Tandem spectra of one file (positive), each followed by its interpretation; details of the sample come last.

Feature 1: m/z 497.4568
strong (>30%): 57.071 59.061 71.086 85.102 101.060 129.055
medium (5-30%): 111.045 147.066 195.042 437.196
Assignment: Ion formula C31H61O4+; adduct and structure open. Class: Fatty Acyls. Confidence 0.98. Retention time: 2.4 min.

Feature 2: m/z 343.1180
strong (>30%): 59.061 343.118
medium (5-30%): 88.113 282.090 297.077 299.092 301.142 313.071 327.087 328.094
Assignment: Ion formula C19H19O6+; adduct and structure open. Confidence 0.99. Retention time: 2.0 min.

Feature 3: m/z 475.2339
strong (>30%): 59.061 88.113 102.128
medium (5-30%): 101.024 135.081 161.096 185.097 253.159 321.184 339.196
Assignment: Ion formula C26H35O8+; adduct and structure open. Much of the strong signal is not assigned to this ion. Retention time: 2.0 min.

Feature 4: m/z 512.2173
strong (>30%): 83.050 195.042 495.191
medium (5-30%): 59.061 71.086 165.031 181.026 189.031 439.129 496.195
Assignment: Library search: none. Tentative formulas, best first: C28H31N3NaO5+, score 0.09. Mass differences fit NH3 to 495.191. Low-mass fragments fit 71.086 C5H11+, 59.061 C2H7N2+. Retention time: 2.3 min.

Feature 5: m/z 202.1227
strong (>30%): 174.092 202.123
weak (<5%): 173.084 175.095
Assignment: [M+H]+ of C13H15NO; best candidate, uncertain: 6-ethoxy-2,4-dimethylquinoline, CCOc1ccc2nc(C)cc(C)c2c1. Confidence 0.67. Retention time: 2.4 min.
Chance of each structure for C13H15NO [M+H]+: 6-ethoxy-2,4-dimethylquinoline, CCOc1ccc2nc(C)cc(C)c2c1: 0.67 | something else: 0.33

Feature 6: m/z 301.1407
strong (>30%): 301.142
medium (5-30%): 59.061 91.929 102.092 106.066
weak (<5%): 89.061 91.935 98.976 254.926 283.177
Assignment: Ion formula probably C16H22NaO4+. This spectrum alone may not be enough to confirm it. Retention time: 2.3 min.

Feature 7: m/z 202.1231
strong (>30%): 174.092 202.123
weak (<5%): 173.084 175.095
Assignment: [M+H]+ of C13H15NO; best candidate, uncertain: 6-ethoxy-2,4-dimethylquinoline, CCOc1ccc2nc(C)cc(C)c2c1. Confidence 0.66. Retention time: 2.0 min.
Chance of each structure for C13H15NO [M+H]+: 6-ethoxy-2,4-dimethylquinoline, CCOc1ccc2nc(C)cc(C)c2c1: 0.66 | something else: 0.34

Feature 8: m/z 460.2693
strong (>30%): 119.086
medium (5-30%): 107.086 120.089 135.081 415.212
weak (<5%): 69.034 74.097 281.139 460.271
Assignment: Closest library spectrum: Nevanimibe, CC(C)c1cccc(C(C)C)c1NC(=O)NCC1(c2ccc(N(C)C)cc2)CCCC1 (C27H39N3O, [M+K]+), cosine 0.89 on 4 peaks; too weak to name it. No confident formula. Mass differences fit C2H7N to 415.212. Low-mass fragments fit 119.086 C9H11+, 107.086 C8H11+. Retention time: 2.2 min.

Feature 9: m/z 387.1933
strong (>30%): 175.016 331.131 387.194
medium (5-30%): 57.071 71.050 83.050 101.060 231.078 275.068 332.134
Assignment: Ion formula probably C21H27N2O5+. Confidence 0.75. Retention time: 2.3 min.

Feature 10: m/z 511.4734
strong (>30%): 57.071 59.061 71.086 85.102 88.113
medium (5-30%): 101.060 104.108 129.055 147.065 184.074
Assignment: Ion formula C32H63O4+; adduct and structure open. Confidence 0.98. Retention time: 2.0 min.

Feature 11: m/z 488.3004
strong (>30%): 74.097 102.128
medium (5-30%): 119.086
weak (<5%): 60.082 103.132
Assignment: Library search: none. Tentative formulas, best first: C28H42NO6+, score 0.61. Low-mass fragments fit 119.086 C9H11+, 102.128 C6H16N+, 74.097 C4H12N+. Retention time: 2.2 min.

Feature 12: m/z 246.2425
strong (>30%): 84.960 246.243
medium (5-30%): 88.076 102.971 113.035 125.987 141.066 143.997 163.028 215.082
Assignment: Ion formula C14H32NO2+; adduct and structure open. This scan alone may not settle the call. Much of the strong signal is not assigned to this ion. Retention time: 2.1 min.

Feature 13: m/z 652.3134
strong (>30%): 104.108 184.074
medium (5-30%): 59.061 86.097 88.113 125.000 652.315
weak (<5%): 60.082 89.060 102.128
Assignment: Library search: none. No confident formula. Low-mass fragments fit 104.108 C5H14NO+, 86.097 C5H12N+, 59.061 C2H7N2+. Retention time: 2.3 min.

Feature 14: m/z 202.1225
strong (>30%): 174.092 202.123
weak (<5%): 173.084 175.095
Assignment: [M+H]+ of C13H15NO; best candidate, uncertain: 6-ethoxy-2,4-dimethylquinoline, CCOc1ccc2nc(C)cc(C)c2c1. Class: Quinolines and derivatives. Confidence 0.67. Retention time: 2.2 min.
Chance of each structure for C13H15NO [M+H]+: 6-ethoxy-2,4-dimethylquinoline, CCOc1ccc2nc(C)cc(C)c2c1: 0.67 | something else: 0.33

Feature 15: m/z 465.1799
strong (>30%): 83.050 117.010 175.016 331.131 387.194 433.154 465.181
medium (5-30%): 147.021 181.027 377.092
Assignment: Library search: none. No confident formula. Mass differences fit CH4O to 433.154. Retention time: 2.3 min.

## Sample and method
Organism or sample type: Homo sapiens
Instrument: Q-Exactive
Preparation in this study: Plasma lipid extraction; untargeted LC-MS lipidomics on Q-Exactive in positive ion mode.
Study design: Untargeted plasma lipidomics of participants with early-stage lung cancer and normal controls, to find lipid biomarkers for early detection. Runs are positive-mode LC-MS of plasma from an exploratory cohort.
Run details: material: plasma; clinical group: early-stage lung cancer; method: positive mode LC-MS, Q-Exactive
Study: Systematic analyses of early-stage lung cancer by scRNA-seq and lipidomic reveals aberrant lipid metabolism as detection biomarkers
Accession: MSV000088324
